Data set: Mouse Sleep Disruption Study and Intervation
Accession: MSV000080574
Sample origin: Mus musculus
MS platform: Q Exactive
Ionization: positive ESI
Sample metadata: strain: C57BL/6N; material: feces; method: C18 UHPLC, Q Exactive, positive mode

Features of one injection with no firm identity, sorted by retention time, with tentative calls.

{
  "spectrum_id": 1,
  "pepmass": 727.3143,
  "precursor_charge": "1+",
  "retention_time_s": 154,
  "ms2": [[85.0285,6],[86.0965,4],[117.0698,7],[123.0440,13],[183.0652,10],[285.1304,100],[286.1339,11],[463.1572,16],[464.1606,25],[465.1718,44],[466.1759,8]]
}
Fragments with one fitting formula: 117.0698 C9H9+, 85.0285 C4H5O2+. Formula: undetermined. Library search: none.

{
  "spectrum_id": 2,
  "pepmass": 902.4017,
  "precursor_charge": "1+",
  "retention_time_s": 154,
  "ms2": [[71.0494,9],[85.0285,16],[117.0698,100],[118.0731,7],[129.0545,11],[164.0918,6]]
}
[2M+NH4]+ of C21H30O10; a weak lead is CC1OC(OCC2OC(OCC=Cc3ccccc3)C(O)C(O)C2O)C(O)C(O)C1O or something close to it. Another ion of the same compound would help confirm this.
Peaks:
- 71.0494: C4H7O+
- 85.0285: C4H5O2+
- 117.0698: C9H9+
- 129.0545: C6H9O3+
- 164.0918: C6H14NO4+

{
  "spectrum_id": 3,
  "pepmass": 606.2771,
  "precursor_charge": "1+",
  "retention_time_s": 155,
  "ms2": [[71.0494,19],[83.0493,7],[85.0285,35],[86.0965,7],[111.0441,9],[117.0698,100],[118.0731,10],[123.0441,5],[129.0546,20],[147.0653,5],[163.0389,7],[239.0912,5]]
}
Fragments with one fitting formula: 117.0698 C9H9+, 86.0965 C5H12N+, 85.0285 C4H5O2+, 83.0493 C5H7O+, 71.0494 C4H7O+. Formula: undetermined. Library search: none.

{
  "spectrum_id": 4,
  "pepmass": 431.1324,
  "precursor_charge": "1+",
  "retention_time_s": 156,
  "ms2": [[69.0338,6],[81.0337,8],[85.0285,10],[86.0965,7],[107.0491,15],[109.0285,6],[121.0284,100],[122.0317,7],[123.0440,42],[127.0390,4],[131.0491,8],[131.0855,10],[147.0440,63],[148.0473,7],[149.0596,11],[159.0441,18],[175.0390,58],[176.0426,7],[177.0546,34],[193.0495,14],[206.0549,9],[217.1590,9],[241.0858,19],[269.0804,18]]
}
Ion formula probably C22H23O9+.
Peaks:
- 69.0338: C4H5O+
- 81.0337: C5H5O+
- 85.0285: C4H5O2+
- 107.0491: C7H7O+
- 109.0285: C6H5O2+
- 121.0284: C7H5O2+
- 123.0440: C7H7O2+
- 127.0390: C6H7O3+
- 131.0491: C9H7O+
- 131.0855: C10H11+
- 147.0440: C9H7O2+
- 149.0596: C9H9O2+
- 159.0441: C10H7O2+
- 175.0390: C10H7O3+
- 177.0546: C10H9O3+
- 193.0495: C10H9O4+
- 241.0858: C15H13O3+ (C7H10O6 lost)
- 269.0804: C16H13O4+ (C6H10O5 lost)

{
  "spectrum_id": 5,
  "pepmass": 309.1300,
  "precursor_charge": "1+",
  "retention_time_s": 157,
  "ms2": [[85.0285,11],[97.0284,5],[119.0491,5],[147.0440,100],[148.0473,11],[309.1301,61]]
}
Fragments with one fitting formula: 85.0285 C4H5O2+. Formula: undetermined. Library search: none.

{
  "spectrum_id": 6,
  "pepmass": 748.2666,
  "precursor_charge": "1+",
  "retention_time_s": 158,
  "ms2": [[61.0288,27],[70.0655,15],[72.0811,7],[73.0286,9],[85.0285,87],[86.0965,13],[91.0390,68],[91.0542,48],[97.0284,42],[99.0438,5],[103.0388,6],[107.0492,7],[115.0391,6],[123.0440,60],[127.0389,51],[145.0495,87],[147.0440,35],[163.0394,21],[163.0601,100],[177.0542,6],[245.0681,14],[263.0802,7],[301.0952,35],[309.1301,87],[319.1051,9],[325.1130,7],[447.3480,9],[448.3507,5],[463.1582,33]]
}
Fragments with one fitting formula: 115.0391 C5H7O3+, 107.0492 C7H7O+, 103.0388 C4H7O3+, 91.0542 C7H7+, 91.0390 C3H7O3+, 86.0965 C5H12N+, 85.0285 C4H5O2+, 73.0286 C3H5O2+, 72.0811 C4H10N+, 70.0655 C4H8N+, 61.0288 C2H5O2+. Formula: undetermined. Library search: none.

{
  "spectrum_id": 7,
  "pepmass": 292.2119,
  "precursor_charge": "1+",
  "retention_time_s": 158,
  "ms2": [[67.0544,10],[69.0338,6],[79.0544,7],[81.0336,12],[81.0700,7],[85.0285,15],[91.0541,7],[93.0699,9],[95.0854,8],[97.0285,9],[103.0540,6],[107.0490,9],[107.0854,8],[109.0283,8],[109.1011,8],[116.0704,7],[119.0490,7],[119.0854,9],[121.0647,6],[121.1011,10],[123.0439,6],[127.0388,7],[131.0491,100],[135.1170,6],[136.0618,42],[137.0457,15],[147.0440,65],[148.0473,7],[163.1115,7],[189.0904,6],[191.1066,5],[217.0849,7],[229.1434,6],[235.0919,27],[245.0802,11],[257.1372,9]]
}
Fragments with one fitting formula: 116.0704 C5H10NO2+, 91.0541 C7H7+, 85.0285 C4H5O2+, 81.0700 C6H9+, 81.0336 C5H5O+, 79.0544 C6H7+, 69.0338 C4H5O+, 67.0544 C5H7+. Formula: undetermined. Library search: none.

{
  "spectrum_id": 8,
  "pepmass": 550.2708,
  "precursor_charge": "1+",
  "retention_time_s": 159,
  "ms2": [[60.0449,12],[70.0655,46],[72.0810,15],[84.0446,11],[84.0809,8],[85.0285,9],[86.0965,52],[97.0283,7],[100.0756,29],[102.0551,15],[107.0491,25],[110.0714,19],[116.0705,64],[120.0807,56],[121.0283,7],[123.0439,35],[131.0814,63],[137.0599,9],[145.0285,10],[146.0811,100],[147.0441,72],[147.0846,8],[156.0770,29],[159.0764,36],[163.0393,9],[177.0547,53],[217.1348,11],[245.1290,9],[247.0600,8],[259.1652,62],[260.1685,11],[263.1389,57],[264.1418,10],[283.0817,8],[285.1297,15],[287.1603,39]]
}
Fragments with one fitting formula: 159.0764 C6H11N2O3+, 146.0811 C6H12NO3+, 131.0814 C5H11N2O2+, 120.0807 C8H10N+, 116.0705 C5H10NO2+, 102.0551 C4H8NO2+, 86.0965 C5H12N+, 85.0285 C4H5O2+, 84.0809 C5H10N+, 84.0446 C4H6NO+, 72.0810 C4H10N+, 70.0655 C4H8N+, 60.0449 C2H6NO+. Formula: undetermined. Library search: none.

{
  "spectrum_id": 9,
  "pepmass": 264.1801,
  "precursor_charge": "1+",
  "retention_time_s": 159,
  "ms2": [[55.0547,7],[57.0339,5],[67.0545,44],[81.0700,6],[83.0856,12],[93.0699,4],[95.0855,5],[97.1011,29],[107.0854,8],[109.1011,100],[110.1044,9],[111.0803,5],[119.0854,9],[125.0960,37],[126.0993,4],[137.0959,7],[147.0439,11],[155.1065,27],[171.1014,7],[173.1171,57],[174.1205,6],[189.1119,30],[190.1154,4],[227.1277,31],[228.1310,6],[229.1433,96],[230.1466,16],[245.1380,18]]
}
Tentatively the lipid MG 9:1;O (C12H22O5, [M+NH4]+).
Peaks:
- 55.0547: C4H7+
- 57.0339: C3H5O+
- 67.0545: C5H7+ (C7H19NO5 lost)
- 81.0700: C6H9+ (C6H17NO5 lost)
- 83.0856: C6H11+ (C6H15NO5 lost)
- 93.0699: C7H9+ (C5H17NO5 lost)
- 95.0855: C7H11+ (C5H15NO5 lost)
- 97.1011: C7H13+ (C5H13NO5 lost)
- 107.0854: C8H11+ (C4H15NO5 lost)
- 109.1011: C8H13+ (C4H13NO5 lost)
- 111.0803: C7H11O+ (C5H15NO4 lost)
- 119.0854: C9H11+ (C3H15NO5 lost)
- 125.0960: C8H13O+ (C4H13NO4 lost)
- 137.0959: C9H13O+ (C3H13NO4 lost)
- 155.1065: C9H15O2+ (C3H11NO3 lost)
- 171.1014: C9H15O3+ (C3H11NO2 lost)
- 173.1171: C9H17O3+ (C3H9NO2 lost)
- 189.1119: C9H17O4+ (C3H9NO lost)
- 229.1433: C12H21O4+ (H2O + NH3 lost)

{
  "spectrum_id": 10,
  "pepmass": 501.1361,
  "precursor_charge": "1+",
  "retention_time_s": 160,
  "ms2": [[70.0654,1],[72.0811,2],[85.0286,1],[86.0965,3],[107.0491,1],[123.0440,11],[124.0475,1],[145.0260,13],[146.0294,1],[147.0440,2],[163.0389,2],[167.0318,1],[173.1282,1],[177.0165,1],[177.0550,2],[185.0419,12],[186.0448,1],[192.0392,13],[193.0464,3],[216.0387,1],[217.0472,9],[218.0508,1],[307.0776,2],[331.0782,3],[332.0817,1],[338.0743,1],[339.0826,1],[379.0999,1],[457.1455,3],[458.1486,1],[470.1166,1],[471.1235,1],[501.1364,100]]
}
Losses from the precursor: CO2 to 457.1455. Fragments with one fitting formula: 86.0965 C5H12N+, 85.0286 C4H5O2+, 72.0811 C4H10N+, 70.0654 C4H8N+. Formula: undetermined. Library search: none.

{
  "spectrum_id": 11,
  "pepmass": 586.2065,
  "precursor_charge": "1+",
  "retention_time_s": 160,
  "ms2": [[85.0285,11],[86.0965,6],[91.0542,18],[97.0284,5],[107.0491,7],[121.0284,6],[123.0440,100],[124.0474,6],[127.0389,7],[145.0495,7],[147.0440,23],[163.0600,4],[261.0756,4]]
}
Fragments with one fitting formula: 91.0542 C7H7+, 86.0965 C5H12N+, 85.0285 C4H5O2+. Formula candidates: C33H32NO9+, score 0.31. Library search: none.

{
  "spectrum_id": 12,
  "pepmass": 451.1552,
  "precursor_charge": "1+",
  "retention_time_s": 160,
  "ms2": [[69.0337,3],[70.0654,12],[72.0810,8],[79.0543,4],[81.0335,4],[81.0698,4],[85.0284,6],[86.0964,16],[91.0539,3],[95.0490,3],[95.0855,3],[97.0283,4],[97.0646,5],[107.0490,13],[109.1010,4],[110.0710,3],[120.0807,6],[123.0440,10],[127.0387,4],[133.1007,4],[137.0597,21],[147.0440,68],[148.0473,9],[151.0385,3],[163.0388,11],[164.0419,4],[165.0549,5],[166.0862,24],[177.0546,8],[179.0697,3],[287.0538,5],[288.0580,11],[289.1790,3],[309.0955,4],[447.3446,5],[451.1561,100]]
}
Fragments with one fitting formula: 133.1007 C10H13+, 120.0807 C8H10N+, 109.1010 C8H13+, 86.0964 C5H12N+, 85.0284 C4H5O2+, 81.0698 C6H9+, 79.0543 C6H7+, 72.0810 C4H10N+, 70.0654 C4H8N+. Formula candidates: C17H27N2O12+, score 0.45. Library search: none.

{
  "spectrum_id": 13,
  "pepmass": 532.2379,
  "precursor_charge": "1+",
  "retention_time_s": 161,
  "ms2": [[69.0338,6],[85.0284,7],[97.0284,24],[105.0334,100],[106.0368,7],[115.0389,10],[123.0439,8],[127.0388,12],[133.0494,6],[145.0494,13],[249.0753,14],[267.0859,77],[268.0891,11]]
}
C24H38NO12+; most likely C24H34O12 as [M+NH4]+. No structure assigned.
Peaks:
- 69.0338: C4H5O+
- 85.0284: C4H5O2+
- 97.0284: C5H5O2+
- 105.0334: C7H5O+
- 115.0389: C5H7O3+
- 123.0439: C7H7O2+
- 127.0388: C6H7O3+
- 133.0494: C5H9O4+
- 145.0494: C6H9O4+
- 249.0753: C13H13O5+
- 267.0859: C13H15O6+

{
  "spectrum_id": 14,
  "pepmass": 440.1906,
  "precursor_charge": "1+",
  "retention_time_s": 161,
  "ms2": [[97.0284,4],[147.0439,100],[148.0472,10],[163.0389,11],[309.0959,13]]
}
Ion formula probably C21H30NO9+.
Peaks:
- 97.0284: C5H5O2+
- 147.0439: C9H7O2+
- 163.0389: C9H7O3+
- 309.0959: C15H17O7+ (C6H13NO2 lost)

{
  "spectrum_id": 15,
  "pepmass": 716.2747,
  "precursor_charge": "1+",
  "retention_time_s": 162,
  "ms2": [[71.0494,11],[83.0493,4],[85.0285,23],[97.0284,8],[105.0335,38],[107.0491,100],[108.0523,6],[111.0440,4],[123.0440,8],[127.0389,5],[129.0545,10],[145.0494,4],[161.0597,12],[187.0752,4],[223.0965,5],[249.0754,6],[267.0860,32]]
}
C32H46NO17+; most likely C32H42O17 as [M+NH4]+. No structure assigned.
Peaks:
- 71.0494: C4H7O+
- 83.0493: C5H7O+
- 85.0285: C4H5O2+
- 97.0284: C5H5O2+
- 105.0335: C7H5O+
- 107.0491: C7H7O+
- 111.0440: C6H7O2+
- 123.0440: C7H7O2+
- 127.0389: C6H7O3+
- 129.0545: C6H9O3+
- 145.0494: C6H9O4+
- 161.0597: C10H9O2+
- 187.0752: C12H11O2+
- 223.0965: C12H15O4+
- 249.0754: C13H13O5+
- 267.0860: C13H15O6+

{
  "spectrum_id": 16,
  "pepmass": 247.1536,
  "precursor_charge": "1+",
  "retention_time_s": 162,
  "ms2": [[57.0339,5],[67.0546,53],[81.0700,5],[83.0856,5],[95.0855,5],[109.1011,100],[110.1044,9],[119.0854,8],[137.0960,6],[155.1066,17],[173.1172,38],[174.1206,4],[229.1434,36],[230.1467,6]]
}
Tentatively the lipid MG 9:1;O (C12H22O5, [M+H]+).
Peaks:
- 57.0339: C3H5O+ (C9H18O4 lost)
- 67.0546: C5H7+ (C7H16O5 lost)
- 81.0700: C6H9+ (C6H14O5 lost)
- 83.0856: C6H11+ (C6H12O5 lost)
- 95.0855: C7H11+ (C5H12O5 lost)
- 109.1011: C8H13+ (C4H10O5 lost)
- 119.0854: C9H11+ (C3H12O5 lost)
- 137.0960: C9H13O+ (C3H10O4 lost)
- 155.1066: C9H15O2+ (C3H8O3 lost)
- 173.1172: C9H17O3+ (C3H6O2 lost)
- 229.1434: C12H21O4+ (H2O lost)
